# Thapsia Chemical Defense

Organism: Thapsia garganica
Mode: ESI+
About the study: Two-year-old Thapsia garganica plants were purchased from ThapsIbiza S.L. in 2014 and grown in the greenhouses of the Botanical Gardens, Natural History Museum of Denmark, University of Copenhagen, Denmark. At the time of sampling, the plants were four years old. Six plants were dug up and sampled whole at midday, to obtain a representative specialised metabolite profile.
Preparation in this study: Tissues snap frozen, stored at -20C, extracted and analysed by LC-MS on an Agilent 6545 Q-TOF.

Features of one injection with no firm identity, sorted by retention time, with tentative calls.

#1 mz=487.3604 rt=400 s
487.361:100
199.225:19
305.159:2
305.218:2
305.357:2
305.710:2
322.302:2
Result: Ion formula probably C25H52NaO7+. A better scan would help confirm this.

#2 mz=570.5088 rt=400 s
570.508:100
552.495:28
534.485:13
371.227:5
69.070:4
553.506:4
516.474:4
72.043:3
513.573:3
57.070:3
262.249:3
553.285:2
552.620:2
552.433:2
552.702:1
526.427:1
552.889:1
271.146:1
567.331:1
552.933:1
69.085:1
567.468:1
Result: Tentatively the lipid Cer 34:1;O4 (C34H67NO5, [M+H]+). Estimated probability 0.58.
Peak assignments: 57.070 = C4H9+; 69.070 = C5H9+; 72.043 = C3H6NO+; 516.474 = C34H62NO2+; 534.485 = C34H64NO3+; 552.495 = C34H66NO4+; 570.508 = C34H68NO5+ (precursor)

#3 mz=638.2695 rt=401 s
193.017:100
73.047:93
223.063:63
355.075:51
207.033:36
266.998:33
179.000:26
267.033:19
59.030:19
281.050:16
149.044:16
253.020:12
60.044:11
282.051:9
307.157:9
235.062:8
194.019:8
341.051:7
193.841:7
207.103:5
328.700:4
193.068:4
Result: Reads as siloxane background ion. Estimated probability 0.95.

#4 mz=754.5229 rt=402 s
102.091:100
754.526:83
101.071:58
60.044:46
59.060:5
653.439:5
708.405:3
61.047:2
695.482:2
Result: Fragments with one fitting formula: 101.071 C4H9N2O+, 60.044 C2H6NO+, 59.060 C2H7N2+.

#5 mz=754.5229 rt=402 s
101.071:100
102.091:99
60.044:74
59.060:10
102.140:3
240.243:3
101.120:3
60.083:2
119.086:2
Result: Fragments with one fitting formula: 102.091 C5H12NO+, 101.071 C4H9N2O+, 60.044 C2H6NO+, 59.060 C2H7N2+.

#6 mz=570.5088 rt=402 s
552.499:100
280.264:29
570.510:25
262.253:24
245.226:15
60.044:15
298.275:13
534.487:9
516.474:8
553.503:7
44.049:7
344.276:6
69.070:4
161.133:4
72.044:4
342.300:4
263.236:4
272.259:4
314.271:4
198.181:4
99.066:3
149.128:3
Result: Tentatively the lipid Cer 34:1;O4 (C34H67NO5, [M+H]+). Estimated probability 0.63.
Peak assignments: 44.049 = C2H6N+; 60.044 = C2H6NO+; 69.070 = C5H9+; 72.044 = C3H6NO+; 245.226 = C18H29+; 262.253 = C18H32N+; 280.264 = C18H34NO+; 344.276 = C19H38NO4+; 516.474 = C34H62NO2+; 534.487 = C34H64NO3+; 552.499 = C34H66NO4+; 570.510 = C34H68NO5+ (precursor)

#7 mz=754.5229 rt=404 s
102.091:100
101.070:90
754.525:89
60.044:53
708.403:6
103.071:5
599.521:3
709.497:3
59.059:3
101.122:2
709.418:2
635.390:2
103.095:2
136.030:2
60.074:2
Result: Fragments with one fitting formula: 101.070 C4H9N2O+, 60.044 C2H6NO+.

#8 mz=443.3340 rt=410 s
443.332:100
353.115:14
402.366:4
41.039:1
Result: Ion formula probably C23H48NaO6+. A better scan would help confirm this.
